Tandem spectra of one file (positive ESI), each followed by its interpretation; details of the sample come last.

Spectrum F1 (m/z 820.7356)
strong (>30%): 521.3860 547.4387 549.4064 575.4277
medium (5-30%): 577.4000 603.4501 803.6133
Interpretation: Ion formula probably C51H98NO6+. A better scan would help confirm this. Much of the strong signal is not assigned to this ion. Retention 26.9 min.

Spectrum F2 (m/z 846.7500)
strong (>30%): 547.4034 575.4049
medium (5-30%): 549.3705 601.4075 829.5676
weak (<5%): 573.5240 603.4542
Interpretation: Ion formula probably C53H100NO6+. Much of the strong signal is not assigned to this ion. Retention 26.9 min.

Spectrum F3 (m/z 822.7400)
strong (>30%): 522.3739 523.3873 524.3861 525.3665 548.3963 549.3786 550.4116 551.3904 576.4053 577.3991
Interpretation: Ion formula probably C51H98NO6+. The selected precursor is its M+2 isotope peak. Retention 27.0 min.

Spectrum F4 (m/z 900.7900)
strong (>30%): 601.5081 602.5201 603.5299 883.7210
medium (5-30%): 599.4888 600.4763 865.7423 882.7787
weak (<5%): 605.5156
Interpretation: The ion is C57H104NO6+. The selected precursor is its M+2 isotope peak. Retention 27.1 min.

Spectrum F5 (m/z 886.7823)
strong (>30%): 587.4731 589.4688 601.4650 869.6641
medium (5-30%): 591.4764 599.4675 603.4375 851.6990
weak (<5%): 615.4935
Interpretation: Ion formula probably C56H104NO6+. Much of the strong signal is not assigned to this ion. Retention 27.3 min.

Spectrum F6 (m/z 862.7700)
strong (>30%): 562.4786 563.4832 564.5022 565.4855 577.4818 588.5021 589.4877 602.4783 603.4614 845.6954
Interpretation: Ion formula probably C54H102NO6+. The selected precursor is its M+2 isotope peak. Retention 27.3 min.

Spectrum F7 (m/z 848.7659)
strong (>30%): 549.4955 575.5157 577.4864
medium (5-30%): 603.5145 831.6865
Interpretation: Ion formula probably C53H102NO6+. Retention 27.4 min.

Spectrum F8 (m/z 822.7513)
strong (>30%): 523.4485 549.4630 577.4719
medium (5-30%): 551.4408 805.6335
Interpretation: Ion formula probably C51H100NO6+. A better scan would help confirm this. Much of the strong signal is not assigned to this ion. Retention 27.4 min.

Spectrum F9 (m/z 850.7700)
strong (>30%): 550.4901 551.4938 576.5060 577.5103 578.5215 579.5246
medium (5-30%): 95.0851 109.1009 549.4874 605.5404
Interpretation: Ion formula probably C53H102NO6+. The selected precursor is its M+2 isotope peak. Retention 27.4 min.

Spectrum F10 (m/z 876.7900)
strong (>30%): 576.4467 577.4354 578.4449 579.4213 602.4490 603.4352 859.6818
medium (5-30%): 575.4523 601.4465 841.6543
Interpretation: Ion formula probably C55H104NO6+. The selected precursor is its M+2 isotope peak. Retention 27.6 min.

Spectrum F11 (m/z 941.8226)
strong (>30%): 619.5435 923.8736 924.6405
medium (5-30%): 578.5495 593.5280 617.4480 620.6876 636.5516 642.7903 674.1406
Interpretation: Ion formula probably C59H109N2O6+. This ion alone may not settle the call. Retention 27.6 min.

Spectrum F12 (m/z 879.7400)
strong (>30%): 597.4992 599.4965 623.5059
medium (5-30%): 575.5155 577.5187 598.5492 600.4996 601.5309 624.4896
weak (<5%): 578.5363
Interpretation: Ion formula probably C55H100NaO6+. A better scan would help confirm this. Retention 27.6 min.

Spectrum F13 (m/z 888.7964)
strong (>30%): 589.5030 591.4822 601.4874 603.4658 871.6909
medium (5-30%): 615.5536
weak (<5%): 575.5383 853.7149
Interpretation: Ion formula probably C56H106NO6+. Confidence 0.74. Retention 27.7 min.
Assigned peaks: 575.5383: C38H71O3+ | 589.5030: C37H67NO4+• | 591.4822: C36H65NO5+• | 615.5536: C37H75O6+

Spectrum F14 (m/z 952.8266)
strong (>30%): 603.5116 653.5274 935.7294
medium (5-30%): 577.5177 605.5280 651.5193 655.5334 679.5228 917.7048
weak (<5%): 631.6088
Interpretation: Ion formula probably C61H110NO6+. A better scan would help confirm this. Much of the strong signal is not assigned to this ion. Retention 27.7 min.

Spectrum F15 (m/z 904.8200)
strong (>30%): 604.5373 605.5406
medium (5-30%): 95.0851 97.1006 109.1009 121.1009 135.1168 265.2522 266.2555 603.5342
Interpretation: The ion is C57H108NO6+. The selected precursor is its M+2 isotope peak. Retention 27.9 min.

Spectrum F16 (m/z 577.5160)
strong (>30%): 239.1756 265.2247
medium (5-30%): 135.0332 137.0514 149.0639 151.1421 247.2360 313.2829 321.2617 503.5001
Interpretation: Ion formula probably C37H69O4+. A better scan would help confirm this. Much of the strong signal is not assigned to this ion. Retention 27.9 min.

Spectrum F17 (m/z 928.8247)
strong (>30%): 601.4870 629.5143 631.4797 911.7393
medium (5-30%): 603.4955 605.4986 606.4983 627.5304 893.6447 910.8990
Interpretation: C59H110NO6+; most likely C59H106O6 as [M+NH4]+. No structure assigned. Retention 27.9 min.

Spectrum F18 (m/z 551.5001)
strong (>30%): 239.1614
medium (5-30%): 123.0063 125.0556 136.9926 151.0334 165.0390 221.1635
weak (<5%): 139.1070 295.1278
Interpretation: The ion is C35H67O4+. A better scan would help confirm this. Retention 27.9 min.

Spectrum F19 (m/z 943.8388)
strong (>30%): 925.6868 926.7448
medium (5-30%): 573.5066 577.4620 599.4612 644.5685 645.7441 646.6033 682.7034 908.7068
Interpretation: The ion is C59H111N2O6+. This ion alone may not settle the call. Much of the strong signal is not assigned to this ion. Retention 27.9 min.

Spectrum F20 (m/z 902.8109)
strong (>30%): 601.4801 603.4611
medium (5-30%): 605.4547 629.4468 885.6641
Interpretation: Ion formula probably C57H108NO6+. Much of the strong signal is not assigned to this ion. Retention 28.0 min.

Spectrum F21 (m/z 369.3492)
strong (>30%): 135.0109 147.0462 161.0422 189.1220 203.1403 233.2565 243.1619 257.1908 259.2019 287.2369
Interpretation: The ion is C27H45+. A better scan would help confirm this. Much of the strong signal is not assigned to this ion. Retention 28.0 min.

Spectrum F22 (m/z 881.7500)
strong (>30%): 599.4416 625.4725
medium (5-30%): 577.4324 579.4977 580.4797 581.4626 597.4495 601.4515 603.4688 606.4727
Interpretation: The ion is C55H102NaO6+. A better scan would help confirm this. Much of the strong signal is not assigned to this ion. Retention 28.0 min.

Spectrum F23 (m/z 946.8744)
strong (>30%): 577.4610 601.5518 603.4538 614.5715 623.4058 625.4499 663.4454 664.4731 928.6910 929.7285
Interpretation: Ion formula probably C60H116NO6+. Retention 28.0 min.

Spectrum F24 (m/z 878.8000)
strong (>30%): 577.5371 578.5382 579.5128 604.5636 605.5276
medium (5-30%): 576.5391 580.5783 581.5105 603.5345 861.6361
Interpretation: Ion formula probably C55H106NO6+. The selected precursor is its M+2 isotope peak. Retention 28.0 min.

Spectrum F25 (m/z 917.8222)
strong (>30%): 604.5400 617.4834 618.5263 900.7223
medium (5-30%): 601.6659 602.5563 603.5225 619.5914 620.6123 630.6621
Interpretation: The ion is C57H109N2O6+. This ion alone may not settle the call. Retention 28.0 min.

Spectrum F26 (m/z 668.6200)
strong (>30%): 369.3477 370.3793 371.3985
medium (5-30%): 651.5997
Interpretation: Ion formula probably C41H82NO5+. A better scan would help confirm this. Retention 28.1 min.

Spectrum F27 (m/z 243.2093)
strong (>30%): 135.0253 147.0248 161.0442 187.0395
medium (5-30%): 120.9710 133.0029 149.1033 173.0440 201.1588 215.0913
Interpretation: The ion is C18H27+. A better scan would help confirm this. Much of the strong signal is not assigned to this ion. Retention 28.2 min.

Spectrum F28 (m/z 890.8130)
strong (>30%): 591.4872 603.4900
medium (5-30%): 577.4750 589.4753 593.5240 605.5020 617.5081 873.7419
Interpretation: Ion formula probably C56H108NO6+. Retention 28.2 min.

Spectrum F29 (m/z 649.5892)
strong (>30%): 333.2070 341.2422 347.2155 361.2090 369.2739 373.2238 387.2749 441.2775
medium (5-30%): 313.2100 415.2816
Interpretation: Ion formula probably C45H77O2+. A better scan would help confirm this. Much of the strong signal is not assigned to this ion. Retention 28.2 min.

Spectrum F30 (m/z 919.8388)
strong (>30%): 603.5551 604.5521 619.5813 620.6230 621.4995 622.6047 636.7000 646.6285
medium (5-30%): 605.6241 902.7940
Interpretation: Ion formula probably C57H111N2O6+. This ion alone may not settle the call. Confidence 0.81. Retention 28.3 min.
Assigned peaks: 603.5551: C36H75O6+ | 604.5521: C35H74NO6+ | 605.6241: C41H81O2+ | 636.7000: C43H90NO+

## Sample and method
Mass spectrometer: LTQ Velos ETD
Preparation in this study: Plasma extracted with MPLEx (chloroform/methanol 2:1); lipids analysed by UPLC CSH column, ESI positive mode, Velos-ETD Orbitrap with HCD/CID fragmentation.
Method: LC-MS/MS lipidomics, positive mode
Run type: pooled QC
Study: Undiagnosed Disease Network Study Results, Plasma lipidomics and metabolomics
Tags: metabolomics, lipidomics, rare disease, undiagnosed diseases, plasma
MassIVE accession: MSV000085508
